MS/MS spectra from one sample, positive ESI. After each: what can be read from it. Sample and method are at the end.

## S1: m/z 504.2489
70.0650 / 100 <C4H8N+> | 86.0963 / 64 <C5H12N+> | 129.1023 / 31 <C6H13N2O+> | 147.0765 / 62 <C5H11N2O3+> | 181.0976 / 47 <C9H13N2O2+> | 203.1031 / 30 <C8H15N2O4+> | 205.1080 / 31 | 221.1293 / 48 <C12H17N2O2+> | 244.1302 / 51 <C10H18N3O4+> | 245.0963 / 36 | 260.1614 / 31 <C11H22N3O4+> | 294.1826 / 43 | 358.1809 / 49 <C16H28N3O4S+ loss of C5H10N2O3> | 440.2527 / 35
-> Tentative composition C21H38N5O7S+. (p = 0.57). RT = 1.8 min.
Possible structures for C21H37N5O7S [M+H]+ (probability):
CCC(C)C(NC(=O)C1CCCN1C(=O)C(N)CCS(C)=O)C(=O)NC(CCC(N)=O)C(=O)O (in silico) 0.11
other 0.89

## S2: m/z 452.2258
70.0653 / 23 <C4H8N+> | 84.0809 / 9 <C5H10N+> | 86.0966 / 12 <C5H12N+> | 110.0715 / 100 <C5H8N3+> | 120.0810 / 9 <C8H10N+> | 129.1025 / 11 <C6H13N2O+> | 207.0883 / 10 <C9H11N4O2+> | 227.1144 / 10 <C9H15N4O3+> | 235.0833 / 9 <C10H11N4O3+> | 252.1098 / 32 <C10H14N5O3+> | 291.1210 / 15 <C12H15N6O3+ loss of C7H15NO3> | 303.1210 / 8 <C13H15N6O3+ loss of C6H15NO3> | 321.1312 / 9 <C13H17N6O4+ loss of C6H13NO2> | 339.1416 / 11 <C13H19N6O5+ loss of C6H11NO>
-> Tentative composition C19H30N7O6+. (p = 0.63). RT = 1.9 min

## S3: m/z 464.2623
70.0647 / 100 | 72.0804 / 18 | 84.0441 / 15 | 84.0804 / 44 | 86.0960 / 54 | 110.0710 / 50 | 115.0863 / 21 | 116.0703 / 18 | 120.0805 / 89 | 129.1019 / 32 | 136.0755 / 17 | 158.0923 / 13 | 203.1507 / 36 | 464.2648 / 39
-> Fragments with one fitting formula: 158.0923 C6H12N3O2+, 120.0805 C8H10N+, 116.0703 C5H10NO2+, 115.0863 C5H11N2O+, 110.0710 C5H8N3+, 86.0960 C5H12N+, 84.0804 C5H10N+, 84.0441 C4H6NO+, 72.0804 C4H10N+, 70.0647 C4H8N+. RT = 1.9 min

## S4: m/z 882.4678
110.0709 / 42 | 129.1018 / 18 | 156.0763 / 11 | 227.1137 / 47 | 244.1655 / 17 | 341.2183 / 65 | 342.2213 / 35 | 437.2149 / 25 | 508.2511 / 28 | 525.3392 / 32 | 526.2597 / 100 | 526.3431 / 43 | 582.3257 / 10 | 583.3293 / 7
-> Fragments with one fitting formula: 156.0763 C6H10N3O2+, 110.0709 C5H8N3+. RT = 1.9 min

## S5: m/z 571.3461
84.0807 / 10 <C5H10N+> | 86.0964 / 8 <C5H12N+> | 129.1023 / 4 | 130.0863 / 8 <C6H12NO2+> | 147.1129 / 15 <C6H15N2O2+> | 185.0924 / 4 <C8H13N2O3+> | 185.1651 / 6 <C10H21N2O+> | 199.1081 / 5 <C9H15N2O3+> | 213.0874 / 8 <C9H13N2O4+> | 262.1404 / 39 <C10H20N3O5+> | 341.1830 / 4 | 358.1729 / 4 <C14H24N5O6+> | 359.1929 / 100 <C15H27N4O6+> | 571.3440 / 5 <precursor>
-> Ion C26H47N6O8+, likely [M+H]+ of C26H46N6O8; structure open. (p = 0.77). RT = 2.0 min

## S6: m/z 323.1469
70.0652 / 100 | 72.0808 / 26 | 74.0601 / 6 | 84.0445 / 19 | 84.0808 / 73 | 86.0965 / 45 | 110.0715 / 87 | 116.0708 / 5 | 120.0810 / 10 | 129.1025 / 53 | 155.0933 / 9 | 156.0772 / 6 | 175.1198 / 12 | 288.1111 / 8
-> Formula candidates: C13H19N6O4+, score 0.82. The first would be C13H18N6O4 as [M+H]+. Assuming C13H19N6O4+: fragment formulas: 175.1198 C6H15N4O2+, 156.0772 C6H10N3O2+, 155.0933 C6H11N4O+, 129.1025 C6H13N2O+, 120.0810 C8H10N+, 116.0708 C5H10NO2+, 110.0715 C5H8N3+, 86.0965 C5H12N+, 84.0808 C5H10N+, 84.0445 C4H6NO+, 74.0601 C3H8NO+, 72.0808 C4H10N+, 70.0652 C4H8N+. RT = 2.0 min

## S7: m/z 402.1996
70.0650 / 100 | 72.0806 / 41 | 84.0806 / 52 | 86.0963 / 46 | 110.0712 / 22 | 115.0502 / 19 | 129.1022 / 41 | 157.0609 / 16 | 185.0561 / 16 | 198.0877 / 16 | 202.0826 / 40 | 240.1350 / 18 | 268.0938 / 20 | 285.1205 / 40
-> Fragments with one fitting formula: 157.0609 C6H9N2O3+, 129.1022 C6H13N2O+, 115.0502 C4H7N2O2+, 110.0712 C5H8N3+, 86.0963 C5H12N+, 84.0806 C5H10N+, 72.0806 C4H10N+, 70.0650 C4H8N+. Formula candidates: C16H28N5O7+, score 0.09. RT = 2.0 min

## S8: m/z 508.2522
70.0651 / 31 <C4H8N+> | 84.0808 / 9 <C5H10N+> | 86.0965 / 17 <C5H12N+> | 110.0714 / 28 <C5H8N3+> | 129.1024 / 11 <C6H13N2O+> | 130.0500 / 6 <C5H8NO3+> | 136.0759 / 16 <C8H10NO+> | 147.0766 / 14 <C5H11N2O3+> | 203.1031 / 26 <C8H15N2O4+> | 221.1039 / 41 <C10H13N4O2+> | 249.0989 / 100 <C11H13N4O3+> | 260.1612 / 14 | 362.1830 / 18 <C17H24N5O4+ loss of C5H10N2O3> | 508.2537 / 7 <precursor>
-> Ion C22H34N7O7+, likely [M+H]+ of C22H33N7O7; structure open. (p = 0.77). RT = 2.0 min.
Possible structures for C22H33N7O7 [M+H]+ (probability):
NCC(O)CCC(NC(=O)C1CCCN1C(=O)C(Cc1cnc[nH]1)NC(=O)C1CCC(=O)N1)C(=O)O (in silico) 0.11
NCCCCC(NC(=O)C1CC(O)CN1C(=O)C(Cc1cnc[nH]1)NC(=O)C1CCC(=O)N1)C(=O)O (in silico) 0.04
other 0.85

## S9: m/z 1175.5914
187.1077 / 72 <C8H15N2O3+> | 202.0823 / 26 <C7H12N3O4+> | 257.1243 / 6 | 268.0927 / 13 <C11H14N3O5+> | 285.1198 / 100 | 303.1302 / 43 | 356.1925 / 10 | 366.1772 / 9 | 374.2043 / 8 | 384.1886 / 82 | 402.1989 / 77 | 588.2979 / 23 | 624.3819 / 29 | 1175.5795 / 7 <precursor>
-> Ion C48H83N14O20+, likely [2M+H]+ of C24H41N7O10; structure open. Class: Carboxylic acids and derivatives. This ion alone may not settle the call. (p = 0.89). RT = 2.0 min

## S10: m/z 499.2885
70.0650 / 75 <C4H8N+> | 72.0806 / 10 <C4H10N+> | 84.0443 / 7 <C4H6NO+> | 84.0806 / 21 <C5H10N+> | 86.0962 / 23 <C5H12N+> | 110.0711 / 11 <C5H8N3+> | 129.1021 / 31 <C6H13N2O+> | 130.0499 / 7 <C5H8NO3+> | 147.0764 / 19 <C5H11N2O3+> | 226.1555 / 10 <C11H20N3O2+> | 238.1554 / 7 <C12H20N3O2+> | 244.1296 / 100 <C10H18N3O4+> | 287.1358 / 16 <C11H19N4O5+> | 499.2836 / 12 <precursor>
-> Ion C22H39N6O7+, likely [M+H]+ of C22H38N6O7; structure open. (p = 0.74). RT = 2.0 min.
Possible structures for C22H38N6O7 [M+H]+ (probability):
CC(NC(=O)C(NC(=O)CNC(=O)C(N)C(C)C)C(C)C)C(=O)N1CCCC1C(=O)NCC(=O)O 0.11
CCC(C)C(N)C(=O)NC(C)C(=O)NC(C)C(=O)N1CCCC1C(=O)NC(CCC(N)=O)C(=O)O (in silico) 0.04
CC(C)C(N)C(=O)NCC(=O)NC(C(=O)N1CCCC1C(=O)NC(CCC(N)=O)C(=O)O)C(C)C (in silico) 0.03
other 0.82

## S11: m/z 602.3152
86.0965 / 21 <C5H12N+> | 87.0553 / 10 <C3H7N2O+> | 129.1023 / 12 <C6H13N2O+> | 157.0972 / 13 <C7H13N2O2+> | 157.1336 / 42 <C8H17N2O+> | 185.0921 / 26 <C8H13N2O3+> | 185.1284 / 14 <C9H17N2O2+> | 207.0979 / 11 <C7H15N2O5+> | 212.1032 / 15 <C9H14N3O3+> | 268.1295 / 22 | 286.1400 / 12 | 299.1719 / 21 <C13H23N4O4+> | 304.1505 / 100 | 418.1930 / 20 <C16H28N5O8+ loss of C9H16N2O2>
-> Tentative composition C25H44N7O10+. (p = 0.57). RT = 2.1 min

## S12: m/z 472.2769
70.0650 / 100 <C4H8N+> | 84.0806 / 46 <C5H10N+> | 129.1022 / 74 <C6H13N2O+> | 130.0862 / 29 <C6H12NO2+> | 147.1128 / 43 <C6H15N2O2+> | 169.1337 / 35 <C9H17N2O+> | 195.1130 / 15 <C10H15N2O2+> | 197.1288 / 18 <C10H17N2O2+> | 199.1080 / 15 <C9H15N2O3+> | 226.1556 / 16 <C11H20N3O2+> | 227.1032 / 21 <C10H15N2O4+> | 258.1456 / 23 <C11H20N3O4+> | 276.1563 / 18 <C11H22N3O5+ loss of C10H16N2O2> | 472.2783 / 28 <precursor>
-> Ion C21H38N5O7+, likely [M+H]+ of C21H37N5O7; structure open. (p = 0.80). RT = 2.1 min

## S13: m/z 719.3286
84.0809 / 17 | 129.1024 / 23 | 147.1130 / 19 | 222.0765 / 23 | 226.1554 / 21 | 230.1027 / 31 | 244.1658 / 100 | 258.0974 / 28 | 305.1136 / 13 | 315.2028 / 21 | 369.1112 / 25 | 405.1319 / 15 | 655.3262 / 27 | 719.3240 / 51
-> Fragments with one fitting formula: 147.1130 C6H15N2O2+, 129.1024 C6H13N2O+, 84.0809 C5H10N+. RT = 2.1 min

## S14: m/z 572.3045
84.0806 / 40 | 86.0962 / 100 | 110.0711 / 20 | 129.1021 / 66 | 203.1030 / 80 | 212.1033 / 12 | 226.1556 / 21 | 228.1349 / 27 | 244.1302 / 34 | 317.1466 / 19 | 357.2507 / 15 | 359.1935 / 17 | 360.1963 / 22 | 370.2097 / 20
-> Fragments with one fitting formula: 110.0711 C5H8N3+, 86.0962 C5H12N+, 84.0806 C5H10N+. RT = 2.1 min

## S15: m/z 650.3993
86.0961 / 12 <C5H12N+> | 110.0710 / 9 <C5H8N3+> | 129.1020 / 10 <C6H13N2O+> | 183.1493 / 15 <C10H19N2O+> | 211.1442 / 12 <C11H19N2O2+> | 212.1397 / 11 <C10H18N3O2+> | 255.1454 / 25 <C11H19N4O3+> | 266.1507 / 21 <C13H20N3O3+> | 272.1725 / 14 <C11H22N5O3+> | 440.2635 / 11 | 477.2824 / 10 <C23H37N6O5+ loss of C7H15N3O2> | 520.2891 / 17 <C24H38N7O6+ loss of C6H14N2O> | 537.3148 / 11 <C24H41N8O6+ loss of C6H11NO> | 650.3998 / 100 <precursor>
-> Tentative composition C30H52N9O7+. (p = 0.54). RT = 2.1 min.
Possible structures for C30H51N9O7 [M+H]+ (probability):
CC(C)CC(NC(=O)C1CCCN1C(=O)C1CCCN1C(=O)C(C)N)C(=O)NC(CCCN=C(N)N)C(=O)N1CCCC1C(=O)O 0.15
other 0.85

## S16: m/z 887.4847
130.0500 / 3 | 147.0765 / 11 <C5H11N2O3+> | 173.1288 / 4 | 227.1031 / 4 | 244.1296 / 100 | 245.1328 / 35 | 444.2460 / 8 | 445.2492 / 8
-> Ion C38H67N10O14+, likely [2M+H]+ of C19H33N5O7; structure open. This ion alone may not settle the call. (p = 0.74). RT = 2.1 min

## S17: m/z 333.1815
70.0652 / 100 <C4H8N+> | 72.0808 / 15 <C4H10N+> | 74.0601 / 6 <C3H8NO+> | 84.0809 / 31 <C5H10N+> | 86.0965 / 24 <C5H12N+> | 93.0700 / 8 <C7H9+> | 105.0701 / 8 <C8H9+> | 110.0714 / 20 | 120.0809 / 8 <C8H10N+> | 121.0650 / 97 <C8H9O+> | 129.1024 / 23 <C6H13N2O+> | 169.1338 / 10 <C9H17N2O+ loss of C9H8O3> | 213.1237 / 97 <C10H17N2O3+ loss of C8H8O> | 333.1814 / 88 <precursor>
-> Ion C18H25N2O4+, likely [M+H]+ of C18H24N2O4; structure open. (p = 0.85). RT = 2.2 min

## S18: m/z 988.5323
147.0764 / 8 <C5H11N2O3+> | 215.1393 / 37 <C10H19N2O3+> | 227.1029 / 5 <C10H15N2O4+> | 230.1140 / 20 <C9H16N3O4+> | 244.1295 / 100 <C10H18N3O4+> | 298.1767 / 4 | 316.1871 / 16 | 331.1614 / 18 | 343.1617 / 7 | 428.2513 / 11 | 444.2458 / 8 | 527.2820 / 13 | 545.2930 / 17 | 561.2884 / 5
-> Ion C42H74N11O16+, likely [2M+NH4]+ of C21H35N5O8; structure open. This ion alone may not settle the call. (p = 0.89). RT = 2.2 min

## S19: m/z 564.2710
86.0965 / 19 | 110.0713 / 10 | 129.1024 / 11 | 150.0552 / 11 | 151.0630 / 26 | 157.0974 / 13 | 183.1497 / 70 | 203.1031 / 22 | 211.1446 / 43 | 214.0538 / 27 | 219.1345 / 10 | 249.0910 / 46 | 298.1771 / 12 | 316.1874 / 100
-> Fragments with one fitting formula: 157.0974 C7H13N2O2+, 129.1024 C6H13N2O+, 110.0713 C5H8N3+, 86.0965 C5H12N+. Formula candidates: C31H38N3O7+, score 0.17. RT = 2.2 min

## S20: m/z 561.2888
84.0813 / 24 <C5H10N+> | 86.0969 / 100 <C5H12N+> | 129.1032 / 35 <C6H13N2O+> | 214.1209 / 39 | 215.1044 / 49 <C10H11N6+> | 217.0841 / 40 <C9H9N6O+> | 219.1362 / 39 <C10H15N6+> | 245.0793 / 95 | 316.1542 / 35 | 343.1651 / 28 | 344.1570 / 52 | 358.1662 / 40 <C20H24NO5+> | 429.2414 / 24 | 457.2418 / 24 <C19H33N6O7+ loss of C4H8O3>
-> Ion C23H41N6O10+, likely [M+H]+ of C23H40N6O10; structure open. A better scan would help confirm this. (p = 0.91). RT = 2.3 min

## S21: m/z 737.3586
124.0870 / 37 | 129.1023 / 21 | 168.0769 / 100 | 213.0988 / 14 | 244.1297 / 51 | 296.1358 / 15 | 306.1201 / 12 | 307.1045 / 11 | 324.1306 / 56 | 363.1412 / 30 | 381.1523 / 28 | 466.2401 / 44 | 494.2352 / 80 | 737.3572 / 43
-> Fragments with one fitting formula: 168.0769 C7H10N3O2+, 129.1023 C6H13N2O+, 124.0870 C6H10N3+. RT = 2.3 min

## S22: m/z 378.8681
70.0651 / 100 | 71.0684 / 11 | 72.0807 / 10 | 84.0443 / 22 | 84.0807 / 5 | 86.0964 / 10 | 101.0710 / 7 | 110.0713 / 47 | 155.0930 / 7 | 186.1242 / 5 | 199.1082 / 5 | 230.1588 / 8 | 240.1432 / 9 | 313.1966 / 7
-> Fragments with one fitting formula: 155.0930 C6H11N4O+, 110.0713 C5H8N3+, 101.0710 C4H9N2O+, 86.0964 C5H12N+, 84.0807 C5H10N+, 84.0443 C4H6NO+, 72.0807 C4H10N+, 70.0651 C4H8N+. RT = 2.3 min

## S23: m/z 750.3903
110.0710 / 74 <C5H8N3+> | 136.0615 / 17 | 155.0925 / 35 <C6H11N4O+> | 226.1188 / 24 <C10H16N3O3+> | 248.1144 / 13 <C11H14N5O2+> | 249.0984 / 33 <C11H13N4O3+> | 266.1248 / 73 | 288.1096 / 17 <C13H14N5O3+> | 305.1362 / 28 <C13H17N6O3+> | 315.1666 / 52 | 323.1464 / 42 | 408.2360 / 45 | 436.2308 / 100 | 750.3868 / 91 <precursor>
-> Tentative composition C32H52N11O10+. (p = 0.54). RT = 2.4 min

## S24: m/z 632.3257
86.0961 / 23 <C5H12N+> | 129.1020 / 12 <C6H13N2O+> | 147.0762 / 15 <C5H11N2O3+> | 199.1078 / 10 <C9H15N2O3+> | 217.1186 / 9 <C9H17N2O4+> | 227.1028 / 18 <C10H15N2O4+> | 228.1061 / 7 | 240.0983 / 16 | 244.1294 / 100 <C10H18N3O4+> | 258.1088 / 12 | 314.1718 / 14 | 344.1821 / 17 | 345.1844 / 23 | 632.3329 / 8 <precursor>
-> Tentative composition C26H46N7O11+. This ion alone may not settle the call. (p = 0.60). RT = 2.5 min

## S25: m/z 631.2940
84.0806 / 19 <C5H10N+> | 86.0962 / 24 <C5H12N+> | 110.0711 / 16 <C5H8N3+> | 129.1020 / 28 <C6H13N2O+> | 157.0970 / 11 <C7H13N2O2+> | 185.0921 / 12 <C8H13N2O3+> | 199.1077 / 32 <C9H15N2O3+> | 227.1027 / 59 <C10H15N2O4+> | 229.1186 / 21 <C10H17N2O4+> | 244.1294 / 14 <C10H18N3O4+> | 296.1246 / 8 <C13H18N3O5+> | 314.1355 / 9 <C13H20N3O6+> | 344.1817 / 100 <C15H26N3O6+> | 431.2145 / 15
-> Ion C26H43N6O12+, likely [M+H]+ of C26H42N6O12; structure open. Class: Polypeptides. (p = 0.90). RT = 2.5 min

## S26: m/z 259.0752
56.0495 / 100 <C3H6N+> | 60.0556 / 14 | 70.0651 / 54 <C4H8N+ loss of C6H7NO4S> | 72.0807 / 18 <C4H10N+ loss of C6H5NO4S> | 84.0444 / 59 <C4H6NO+ loss of C6H9NO3S> | 84.0808 / 38 <C5H10N+ loss of C5H5NO4S> | 86.0964 / 36 <C5H12N+ loss of C5H3NO4S> | 105.0700 / 55 <C8H9+ loss of C2H6N2O4S> | 110.0714 / 11 | 120.0809 / 11 <C8H10N+ loss of C2H5NO4S> | 129.1024 / 17 <C6H13N2O+ loss of C4H2O3S> | 139.0869 / 11 <C7H11N2O+ loss of C3H4O3S> | 167.0821 / 17 <C8H11N2O2+ loss of C2H4O2S> | 178.0506 / 11 <C9H8NO3+ loss of CH7NOS>
-> Ion C10H15N2O4S+, likely [M+H]+ of C10H14N2O4S; structure open. (p = 0.79). RT = 2.5 min

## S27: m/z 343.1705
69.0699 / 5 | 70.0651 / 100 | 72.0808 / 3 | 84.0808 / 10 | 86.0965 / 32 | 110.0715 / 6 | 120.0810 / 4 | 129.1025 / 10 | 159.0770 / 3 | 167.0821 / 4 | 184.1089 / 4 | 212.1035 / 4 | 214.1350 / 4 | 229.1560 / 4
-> Fragments with one fitting formula: 129.1025 C6H13N2O+, 110.0715 C5H8N3+, 86.0965 C5H12N+, 84.0808 C5H10N+, 70.0651 C4H8N+, 69.0699 C5H9+. RT = 2.5 min

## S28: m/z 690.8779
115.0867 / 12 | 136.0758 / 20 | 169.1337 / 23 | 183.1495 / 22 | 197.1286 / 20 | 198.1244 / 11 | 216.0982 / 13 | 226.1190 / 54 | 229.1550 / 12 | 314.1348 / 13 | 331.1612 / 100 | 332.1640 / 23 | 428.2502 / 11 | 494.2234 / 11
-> Fragments with one fitting formula: 169.1337 C9H17N2O+, 136.0758 C8H10NO+, 115.0867 C5H11N2O+. RT = 2.6 min

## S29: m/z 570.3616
84.0806 / 100 <C5H10N+> | 86.0963 / 18 <C5H12N+> | 110.0712 / 38 <C5H8N3+> | 129.1021 / 70 <C6H13N2O+> | 183.1493 / 22 <C10H19N2O+> | 217.1185 / 26 <C9H17N2O4+> | 229.1549 / 52 <C11H21N2O3+> | 243.1453 / 17 <C10H19N4O3+> | 244.1295 / 17 <C10H18N3O4+> | 314.1713 / 26 <C14H24N3O5+> | 324.2032 / 28 | 325.1873 / 22 <C15H25N4O4+> | 342.2140 / 57 <C15H28N5O4+> | 570.3569 / 22 <precursor>
-> Tentative composition C26H48N7O7+. (p = 0.59). RT = 2.6 min

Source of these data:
Organism or sample type: Escherichia coli
Mass spectrometer: Orbitrap ID-X
Study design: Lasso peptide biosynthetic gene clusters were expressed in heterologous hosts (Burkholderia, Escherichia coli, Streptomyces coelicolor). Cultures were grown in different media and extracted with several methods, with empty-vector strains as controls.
Method: Orbitrap ID-X LC-MS/MS
Medium: LB
Extract: XAD resin
Dataset: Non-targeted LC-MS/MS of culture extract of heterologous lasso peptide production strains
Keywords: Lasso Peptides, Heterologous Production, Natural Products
